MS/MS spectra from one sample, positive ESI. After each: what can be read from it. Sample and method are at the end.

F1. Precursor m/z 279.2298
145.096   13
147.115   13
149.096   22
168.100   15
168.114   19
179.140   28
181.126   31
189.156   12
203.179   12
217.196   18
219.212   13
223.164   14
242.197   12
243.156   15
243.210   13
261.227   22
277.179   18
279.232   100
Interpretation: The ion is C18H31O2+. A better scan would help confirm this. Some main peaks are unassigned, so the spectrum may be mixed. It comes off at 7.3 min.

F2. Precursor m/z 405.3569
93.069   5 "C7H9+"
107.075   6
113.130   5
133.085   12
141.164   11 "C10H21+"
151.096   5 "C6H15O4+"
171.138   7 "C10H19O2+"
177.112   21
178.125   5
195.123   55 "C8H19O5+"
251.173   5
317.308   8
385.312   37
386.326   14
389.225   7
403.276   11
403.329   10
405.361   100 "precursor"
Interpretation: C23H49O5+; most likely C23H48O5 as [M+H]+. No structure assigned. It comes off at 7.3 min.
Candidates for C23H48O5 [M+H]+, with the chance of each: 2-[2-[2-(2-pentadecoxyethoxy)ethoxy]ethoxy]ethanol, CCCCCCCCCCCCCCCOCCOCCOCCOCCO 0.38; 1-[2-[2-[2-(2-heptoxyethoxy)ethoxy]ethoxy]ethoxy]octane, CCCCCCCCOCCOCCOCCOCCOCCCCCCC 0.07; 1-[2-[2-[2-(2-pentoxyethoxy)ethoxy]ethoxy]ethoxy]decane, CCCCCCCCCCOCCOCCOCCOCCOCCCCC 0.07; 2-[2-[2-(2-pentadecan-8-yloxyethoxy)ethoxy]ethoxy]ethanol, CCCCCCCC(CCCCCCC)OCCOCCOCCOCCO 0.04; not listed 0.44

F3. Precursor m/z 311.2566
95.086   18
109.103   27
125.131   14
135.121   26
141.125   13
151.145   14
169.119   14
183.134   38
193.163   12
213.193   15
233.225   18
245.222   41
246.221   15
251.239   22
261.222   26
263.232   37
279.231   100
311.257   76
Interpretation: The ion is C19H35O3+. It comes off at 7.3 min.

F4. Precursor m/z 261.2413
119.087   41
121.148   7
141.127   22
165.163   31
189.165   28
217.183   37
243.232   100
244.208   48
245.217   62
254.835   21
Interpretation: Tentative composition C15H33O3+. A better scan would help confirm this. It comes off at 7.3 min.

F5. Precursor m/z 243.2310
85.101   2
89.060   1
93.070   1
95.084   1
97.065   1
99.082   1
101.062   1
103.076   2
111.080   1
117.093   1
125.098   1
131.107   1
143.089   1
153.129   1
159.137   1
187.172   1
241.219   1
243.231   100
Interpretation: C15H31O2+; most likely C15H30O2 as [M+H]+. No structure assigned. It comes off at 7.4 min.

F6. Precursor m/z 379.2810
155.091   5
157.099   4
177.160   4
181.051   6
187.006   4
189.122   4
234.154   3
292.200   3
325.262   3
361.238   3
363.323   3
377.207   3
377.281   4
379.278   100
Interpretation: The ion is C21H40NaO4+. Another ion of the same compound would help confirm this. It comes off at 7.4 min.

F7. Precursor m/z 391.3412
85.106   4
89.059   17
108.068   3
113.132   3 "C8H17+"
133.088   8
134.085   3
141.159   6
151.107   4
167.031   3
177.107   7
195.121   46 "C8H19O5+"
197.223   4
236.246   4
241.249   4
297.275   3
299.048   3
303.283   4
391.343   100 "precursor"
Interpretation: C22H47O5+; most likely C22H46O5 as [M+H]+. No structure assigned. Likely class: Organooxygen compounds. It comes off at 7.4 min.
Candidates for C22H46O5 [M+H]+, with the chance of each: 2-[2-[2-(2-tetradecoxyethoxy)ethoxy]ethoxy]ethanol, CCCCCCCCCCCCCCOCCOCCOCCOCCO 0.38; not listed 0.62

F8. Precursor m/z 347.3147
82.068   10
85.100   8
89.058   69
95.085   24 "C7H11+"
97.102   20 "C7H13+"
109.102   21
133.102   9 "C10H13+"
137.136   9
151.097   100 "C6H15O4+"
152.101   23
197.219   7
235.239   11
236.244   16
253.248   26
254.257   19
327.289   31
328.292   21
347.314   58 "precursor"
Interpretation: C20H43O4+; most likely C20H42O4 as [M+H]+. No structure assigned. It comes off at 7.4 min.
Candidates for C20H42O4 [M+H]+, with the chance of each: 2-[2-(2-tetradecoxyethoxy)ethoxy]ethanol, CCCCCCCCCCCCCCOCCOCCOCCO 0.44; 2-[2-(2-tetradecan-7-yloxyethoxy)ethoxy]ethanol, CCCCCCCC(CCCCCC)OCCOCCOCCO 0.05; 2-[2-(2-tetradecan-5-yloxyethoxy)ethoxy]ethanol, CCCCCCCCCC(CCCC)OCCOCCOCCO 0.04; not listed 0.47

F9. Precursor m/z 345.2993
95.086   38 "C7H11+"
97.102   21 "C7H13+"
109.099   12
112.119   8
113.099   7
127.148   14 "C9H19+"
137.128   9
139.148   8 "C10H19+"
157.101   7
179.177   14
235.248   31
240.228   15
253.252   74 "C17H33O+ (loss of C3H8O3)"
254.258   26
272.271   11
327.289   100 "C20H39O3+ (loss of H2O)"
328.283   12
345.299   10 "precursor"
Interpretation: Probably MG 17:0, C20H40O4, as [M+H]+. It comes off at 7.5 min.

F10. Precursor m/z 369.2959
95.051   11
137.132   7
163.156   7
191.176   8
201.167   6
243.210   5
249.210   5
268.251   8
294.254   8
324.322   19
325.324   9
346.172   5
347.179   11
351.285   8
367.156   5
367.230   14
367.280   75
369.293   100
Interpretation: Neutral losses: H2O to 351.285. Fragments with one fitting formula: 163.156 C6H19N4O+, 137.132 C10H17+. Formula: undetermined. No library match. It comes off at 7.5 min.

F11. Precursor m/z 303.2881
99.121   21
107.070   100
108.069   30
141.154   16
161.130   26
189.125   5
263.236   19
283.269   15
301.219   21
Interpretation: The ion is C18H39O3+. A better scan would help confirm this. It comes off at 7.5 min.

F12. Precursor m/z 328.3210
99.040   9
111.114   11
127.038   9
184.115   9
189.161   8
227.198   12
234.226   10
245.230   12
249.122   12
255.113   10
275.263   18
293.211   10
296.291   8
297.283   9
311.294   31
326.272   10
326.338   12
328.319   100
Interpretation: The ion is C20H42NO2+. It comes off at 7.5 min.

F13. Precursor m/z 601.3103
133.087   1 "C6H13O3+"
179.067   3 "C8H12NaO3+"
203.129   1 "C10H19O4+"
241.018   1
259.035   5
287.097   1
315.098   14
316.100   1
443.171   3
471.169   2
499.244   4
501.253   1
527.235   5 "C24H41NaO9P+ (loss of C4H10O)"
528.238   3
545.248   5 "C24H43NaO10P+ (loss of C4H8)"
546.252   1
599.417   1
601.311   100 "precursor"
Interpretation: C28H51NaO10P+; most likely C28H51O10P as [M+Na]+. No structure assigned. It comes off at 7.5 min.

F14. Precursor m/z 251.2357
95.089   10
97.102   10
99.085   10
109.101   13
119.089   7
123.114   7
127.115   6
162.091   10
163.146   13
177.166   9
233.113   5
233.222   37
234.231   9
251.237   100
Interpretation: The ion is C17H31O+. A better scan would help confirm this. It comes off at 7.5 min.

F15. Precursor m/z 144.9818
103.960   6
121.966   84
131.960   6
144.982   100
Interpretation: Reads as inorganic or metal-containing ion. It comes off at 7.5 min.

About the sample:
Source: Homo sapiens
Acquired on: maXis
Preparation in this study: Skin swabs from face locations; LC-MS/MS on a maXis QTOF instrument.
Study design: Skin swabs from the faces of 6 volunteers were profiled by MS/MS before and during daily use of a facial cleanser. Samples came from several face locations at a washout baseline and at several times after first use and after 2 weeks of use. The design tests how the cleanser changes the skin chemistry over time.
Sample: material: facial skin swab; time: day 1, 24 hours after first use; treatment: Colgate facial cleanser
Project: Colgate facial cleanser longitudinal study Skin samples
Keywords: Facial cleanser, skin, temporal
Accession: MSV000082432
